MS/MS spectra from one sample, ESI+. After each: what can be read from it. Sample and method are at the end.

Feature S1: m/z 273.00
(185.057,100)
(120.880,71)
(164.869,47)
Reads as inorganic or metal-containing ion. Confidence 0.80. RT 0.8 min.

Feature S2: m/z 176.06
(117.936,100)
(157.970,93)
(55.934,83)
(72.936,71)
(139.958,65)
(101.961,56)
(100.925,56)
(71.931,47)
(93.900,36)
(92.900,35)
Reads as inorganic or metal-containing ion. A better scan would help confirm this. Confidence 0.78. RT 0.8 min.

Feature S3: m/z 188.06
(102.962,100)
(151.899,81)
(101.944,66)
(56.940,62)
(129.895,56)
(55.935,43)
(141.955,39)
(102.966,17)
Reads as inorganic or metal-containing ion. A better scan would help confirm this. Confidence 0.78. RT 0.8 min.

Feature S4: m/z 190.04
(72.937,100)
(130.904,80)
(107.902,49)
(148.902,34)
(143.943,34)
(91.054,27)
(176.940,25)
Reads as inorganic or metal-containing ion. Confidence 0.80. RT 0.8 min.

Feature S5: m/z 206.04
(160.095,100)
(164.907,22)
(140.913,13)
Reads as inorganic or metal-containing ion. A better scan would help confirm this. Confidence 0.78. RT 0.8 min.

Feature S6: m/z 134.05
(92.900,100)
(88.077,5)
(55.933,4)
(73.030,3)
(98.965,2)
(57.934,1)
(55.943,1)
Reads as inorganic or metal-containing ion. A better scan would help confirm this. Confidence 0.78. RT 0.8 min.

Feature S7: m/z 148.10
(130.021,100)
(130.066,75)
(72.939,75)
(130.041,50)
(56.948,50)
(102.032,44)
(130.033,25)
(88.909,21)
Reads as inorganic or metal-containing ion. A better scan would help confirm this. Confidence 0.78. RT 0.8 min.

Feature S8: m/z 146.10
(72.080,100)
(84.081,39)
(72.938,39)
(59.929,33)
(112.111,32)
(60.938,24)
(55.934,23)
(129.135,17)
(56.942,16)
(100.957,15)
Reads as inorganic or metal-containing ion. A better scan would help confirm this. Confidence 0.78. RT 0.8 min.

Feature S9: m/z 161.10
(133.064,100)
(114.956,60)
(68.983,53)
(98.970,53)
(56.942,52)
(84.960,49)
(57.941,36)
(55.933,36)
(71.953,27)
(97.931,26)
Reads as inorganic or metal-containing ion. Confidence 0.80. RT 0.8 min.

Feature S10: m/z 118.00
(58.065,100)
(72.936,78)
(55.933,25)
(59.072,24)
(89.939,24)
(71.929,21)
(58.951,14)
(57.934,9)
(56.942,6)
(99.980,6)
Reads as inorganic or metal-containing ion. Confidence 0.80. RT 0.8 min.

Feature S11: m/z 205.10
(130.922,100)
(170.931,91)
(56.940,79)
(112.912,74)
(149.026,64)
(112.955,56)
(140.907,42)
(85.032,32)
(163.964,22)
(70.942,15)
Reads as inorganic or metal-containing ion. A better scan would help confirm this. Confidence 0.78. RT 0.8 min.

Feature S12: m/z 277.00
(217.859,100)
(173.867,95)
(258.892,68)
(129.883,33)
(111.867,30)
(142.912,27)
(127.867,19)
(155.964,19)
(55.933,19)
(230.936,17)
Reads as inorganic or metal-containing ion. A better scan would help confirm this. Confidence 0.78. RT 0.8 min.

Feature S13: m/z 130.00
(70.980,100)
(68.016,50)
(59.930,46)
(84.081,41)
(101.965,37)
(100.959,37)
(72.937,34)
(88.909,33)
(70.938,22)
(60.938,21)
Reads as inorganic or metal-containing ion. Confidence 0.80. RT 0.9 min.

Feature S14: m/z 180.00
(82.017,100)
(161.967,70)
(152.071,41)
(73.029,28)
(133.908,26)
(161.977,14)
Reads as inorganic or metal-containing ion. A better scan would help confirm this. Confidence 0.78. RT 0.9 min.

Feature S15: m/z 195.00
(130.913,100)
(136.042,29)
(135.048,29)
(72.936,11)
Reads as inorganic or metal-containing ion. A better scan would help confirm this. Confidence 0.78. RT 0.9 min.

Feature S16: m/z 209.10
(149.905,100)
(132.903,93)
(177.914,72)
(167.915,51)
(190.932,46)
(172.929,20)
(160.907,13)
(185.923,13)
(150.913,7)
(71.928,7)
Reads as inorganic or metal-containing ion. Confidence 0.80. RT 0.9 min.

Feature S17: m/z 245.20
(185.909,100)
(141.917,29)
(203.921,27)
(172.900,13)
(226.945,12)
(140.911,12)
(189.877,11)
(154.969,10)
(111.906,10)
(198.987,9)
Reads as inorganic or metal-containing ion. Confidence 0.80. RT 0.9 min.

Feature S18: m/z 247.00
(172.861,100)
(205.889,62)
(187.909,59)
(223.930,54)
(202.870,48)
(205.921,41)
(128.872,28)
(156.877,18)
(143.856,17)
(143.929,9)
Reads as inorganic or metal-containing ion. Confidence 0.80. RT 0.9 min.

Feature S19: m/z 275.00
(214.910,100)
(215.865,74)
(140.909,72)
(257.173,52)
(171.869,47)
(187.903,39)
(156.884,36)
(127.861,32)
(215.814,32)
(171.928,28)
Reads as inorganic or metal-containing ion. A better scan would help confirm this. Confidence 0.78. RT 0.9 min.

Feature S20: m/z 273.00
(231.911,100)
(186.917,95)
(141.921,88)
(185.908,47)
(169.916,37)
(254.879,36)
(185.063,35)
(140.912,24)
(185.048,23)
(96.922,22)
Reads as inorganic or metal-containing ion. A better scan would help confirm this. Confidence 0.78. RT 0.9 min.

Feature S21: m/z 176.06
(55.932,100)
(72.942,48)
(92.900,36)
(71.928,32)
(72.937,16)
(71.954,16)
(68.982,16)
Reads as inorganic or metal-containing ion. Confidence 0.80. RT 0.9 min.

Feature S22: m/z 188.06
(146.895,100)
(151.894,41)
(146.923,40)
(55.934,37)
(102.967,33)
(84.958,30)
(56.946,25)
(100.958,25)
Reads as inorganic or metal-containing ion. A better scan would help confirm this. Confidence 0.78. RT 0.9 min.

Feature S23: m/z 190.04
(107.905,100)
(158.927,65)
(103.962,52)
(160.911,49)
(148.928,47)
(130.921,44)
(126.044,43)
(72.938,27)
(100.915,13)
Reads as inorganic or metal-containing ion. A better scan would help confirm this. Confidence 0.78. RT 0.9 min.

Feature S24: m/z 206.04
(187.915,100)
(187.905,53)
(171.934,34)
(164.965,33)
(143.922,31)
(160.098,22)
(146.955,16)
Reads as inorganic or metal-containing ion. A better scan would help confirm this. Confidence 0.78. RT 0.9 min.

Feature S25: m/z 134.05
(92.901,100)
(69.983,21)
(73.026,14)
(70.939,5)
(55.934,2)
Reads as inorganic or metal-containing ion. A better scan would help confirm this. Confidence 0.78. RT 0.9 min.

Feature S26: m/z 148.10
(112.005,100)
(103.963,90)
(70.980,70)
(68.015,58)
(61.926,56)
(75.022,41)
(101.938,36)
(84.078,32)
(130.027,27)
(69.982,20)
Reads as inorganic or metal-containing ion. A better scan would help confirm this. Confidence 0.78. RT 0.9 min.

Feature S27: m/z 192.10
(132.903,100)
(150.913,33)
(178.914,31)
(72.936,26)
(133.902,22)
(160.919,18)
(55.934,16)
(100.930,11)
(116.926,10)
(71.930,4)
Reads as inorganic or metal-containing ion. Confidence 0.80. RT 0.9 min.

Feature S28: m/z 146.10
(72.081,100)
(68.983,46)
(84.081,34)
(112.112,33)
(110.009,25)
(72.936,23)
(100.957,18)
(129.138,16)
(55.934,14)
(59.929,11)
Reads as inorganic or metal-containing ion. A better scan would help confirm this. Confidence 0.78. RT 0.9 min.

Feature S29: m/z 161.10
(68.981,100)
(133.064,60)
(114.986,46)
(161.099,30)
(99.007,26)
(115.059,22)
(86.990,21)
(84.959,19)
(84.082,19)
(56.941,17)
Reads as inorganic or metal-containing ion. A better scan would help confirm this. Confidence 0.78. RT 0.9 min.

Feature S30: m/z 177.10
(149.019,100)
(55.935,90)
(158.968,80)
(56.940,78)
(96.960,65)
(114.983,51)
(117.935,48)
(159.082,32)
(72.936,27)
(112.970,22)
Reads as inorganic or metal-containing ion. Confidence 0.80. RT 0.9 min.

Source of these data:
Source: Mus musculus
Acquired on: ABI Sciex 5600 TripleTOF
This injection: material: serum; treatment: none (chow diet); genotype: Ahr knockout (Ahr-/-); chromatography: Reversed phase; ACQUITY UPLC BEH C18 (100 x 2.1mm,1.7um)
Title: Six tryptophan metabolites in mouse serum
